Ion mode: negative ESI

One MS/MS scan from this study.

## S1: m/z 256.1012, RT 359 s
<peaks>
79.957=20,
80.965=2 HO3S-,
157.992=42 C5H4NO3S- loss of C7H14,
185.013=2,
256.102=100 precursor
</peaks>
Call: Likely 3-(N-ethyl-3-methylanilino)propane-1-sulfonic acid, CCN(CCCS(=O)(=O)O)c1cccc(C)c1 (C12H19NO3S, [M-H]-).
Ranked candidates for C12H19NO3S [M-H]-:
- 3-(N-ethyl-3-methylanilino)propane-1-sulfonic acid, CCN(CCCS(=O)(=O)O)c1cccc(C)c1, p=75%
- something else, p=25%
